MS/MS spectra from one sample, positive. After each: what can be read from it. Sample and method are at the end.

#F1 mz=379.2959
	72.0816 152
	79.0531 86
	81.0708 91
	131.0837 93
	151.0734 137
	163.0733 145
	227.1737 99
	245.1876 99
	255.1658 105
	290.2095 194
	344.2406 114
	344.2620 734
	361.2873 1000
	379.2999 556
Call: Mass differences fit H2O to 361.2873, H2O + NH3 to 344.2620. By mass alone: 81.0708 C6H9+, 72.0816 C4H10N+. No formula scored well. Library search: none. tR 16.0 min.

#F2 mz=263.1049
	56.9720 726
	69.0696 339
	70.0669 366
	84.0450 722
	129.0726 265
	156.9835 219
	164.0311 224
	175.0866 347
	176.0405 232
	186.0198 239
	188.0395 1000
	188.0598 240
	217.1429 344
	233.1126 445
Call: By mass alone: 84.0450 C4H6NO+, 69.0696 C5H9+. No formula scored well. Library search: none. tR 16.0 min.

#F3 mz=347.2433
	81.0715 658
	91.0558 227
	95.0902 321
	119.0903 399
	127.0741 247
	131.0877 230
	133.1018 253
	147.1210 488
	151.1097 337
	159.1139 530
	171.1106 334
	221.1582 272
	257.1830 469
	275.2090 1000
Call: Best ion formula, uncertain: C18H35O6+. This scan alone may not settle the call. Some main peaks are unassigned, so the spectrum may be mixed. tR 16.1 min.

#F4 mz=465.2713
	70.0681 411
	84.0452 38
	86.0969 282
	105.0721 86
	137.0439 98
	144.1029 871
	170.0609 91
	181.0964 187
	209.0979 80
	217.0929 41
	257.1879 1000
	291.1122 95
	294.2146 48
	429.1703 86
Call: By mass alone: 144.1029 C7H14NO2+, 86.0969 C5H12N+. No formula scored well. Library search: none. tR 16.1 min.

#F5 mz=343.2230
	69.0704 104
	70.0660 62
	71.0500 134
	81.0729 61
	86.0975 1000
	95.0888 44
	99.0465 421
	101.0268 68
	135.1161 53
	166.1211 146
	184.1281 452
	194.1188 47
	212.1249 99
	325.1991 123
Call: By mass alone: 86.0975 C5H12N+, 71.0500 C4H7O+, 70.0660 C4H8N+, 69.0704 C5H9+. No formula scored well. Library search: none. tR 16.1 min.

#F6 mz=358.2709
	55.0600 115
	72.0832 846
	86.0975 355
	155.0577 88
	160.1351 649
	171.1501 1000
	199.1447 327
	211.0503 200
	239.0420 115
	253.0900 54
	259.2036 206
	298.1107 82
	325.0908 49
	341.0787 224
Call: Composition C18H36N3O4+; not identified further. This scan alone may not settle the call. Some main peaks are unassigned, so the spectrum may be mixed. tR 16.1 min.

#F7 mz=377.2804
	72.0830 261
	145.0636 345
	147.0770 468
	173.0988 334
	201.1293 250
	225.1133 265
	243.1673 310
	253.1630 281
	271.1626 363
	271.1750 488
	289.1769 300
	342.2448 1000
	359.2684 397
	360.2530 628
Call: Mass differences fit H2O + NH3 to 342.2448. No formula scored well. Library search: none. tR 16.2 min.

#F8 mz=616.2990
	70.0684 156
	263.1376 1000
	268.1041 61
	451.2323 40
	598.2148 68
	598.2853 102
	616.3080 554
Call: Candidate ion formulas, none certain: C36H40F2N3O4+ 0.81; C29H46NO13+ 0.17. Top candidate: [M+H]+ of C36H39F2N3O4. Under C36H40F2N3O4+: peaks explained: 598.2853 C36H38F2N3O3+, 263.1376 C15H17F2N2+. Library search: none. tR 16.2 min.

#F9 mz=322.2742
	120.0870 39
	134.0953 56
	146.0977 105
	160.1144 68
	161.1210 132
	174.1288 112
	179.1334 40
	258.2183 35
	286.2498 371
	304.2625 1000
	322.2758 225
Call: No formula scored well. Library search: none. tR 16.2 min.

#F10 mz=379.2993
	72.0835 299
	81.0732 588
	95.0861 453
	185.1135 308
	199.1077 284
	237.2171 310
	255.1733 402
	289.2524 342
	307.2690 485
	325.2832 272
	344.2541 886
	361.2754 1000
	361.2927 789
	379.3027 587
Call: By mass alone: 95.0861 C7H11+. No formula scored well. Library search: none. tR 16.2 min.

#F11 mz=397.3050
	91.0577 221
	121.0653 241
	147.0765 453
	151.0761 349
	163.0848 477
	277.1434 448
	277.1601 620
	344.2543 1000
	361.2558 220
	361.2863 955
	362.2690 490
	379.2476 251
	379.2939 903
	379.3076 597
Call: Best ion formula, uncertain: C22H41N2O4+. tR 16.2 min.
Peaks: 121.0653 C8H9O+ | 147.0765 C5H11N2O3+ | 151.0761 C9H11O2+ | 361.2863 C22H37N2O2+ (2 H2O lost) | 362.2690 C22H36NO3+ (H2O + NH3 lost) | 379.2939 C22H39N2O3+ (H2O lost)

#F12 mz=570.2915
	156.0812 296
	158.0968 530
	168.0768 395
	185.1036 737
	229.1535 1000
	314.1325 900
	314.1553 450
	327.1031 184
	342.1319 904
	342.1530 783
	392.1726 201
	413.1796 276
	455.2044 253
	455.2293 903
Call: By mass alone: 158.0968 C11H12N+, 156.0812 C11H10N+. No formula scored well. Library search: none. tR 16.3 min.

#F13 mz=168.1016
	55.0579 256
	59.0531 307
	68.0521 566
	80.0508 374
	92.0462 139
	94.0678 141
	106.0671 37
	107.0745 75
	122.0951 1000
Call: Best ion formula, uncertain: C9H14NO2+. This ion alone may not settle the call. tR 16.3 min.

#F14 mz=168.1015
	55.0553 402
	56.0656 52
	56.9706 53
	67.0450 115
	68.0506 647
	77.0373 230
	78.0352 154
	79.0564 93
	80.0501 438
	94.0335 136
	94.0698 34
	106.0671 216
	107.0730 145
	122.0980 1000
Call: Composition C9H14NO2+; not identified further. tR 16.3 min.
Peaks: 55.0553 C4H7+ | 68.0506 C4H6N+ | 78.0352 C5H4N+ (C4H10O2 lost) | 80.0501 C5H6N+ (C4H8O2 lost) | 107.0730 C7H9N+•

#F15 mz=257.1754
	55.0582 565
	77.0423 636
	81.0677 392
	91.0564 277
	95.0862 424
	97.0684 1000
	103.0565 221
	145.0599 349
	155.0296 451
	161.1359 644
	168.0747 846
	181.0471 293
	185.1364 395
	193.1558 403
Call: Best ion formula, uncertain: C14H25O4+. This scan alone may not settle the call. Some main peaks are unassigned, so the spectrum may be mixed. tR 16.4 min.

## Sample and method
Source given for the study: vinegar
MS platform: Agilent 5977B,  TripleTOF5600
Material: commercial vinegar
Project: Comprehensive Metabolomic Comparison of Five Cereal Vinegars Using Non-Targeted and Chemical Isotope Labeling LC-MS Analysis
Repository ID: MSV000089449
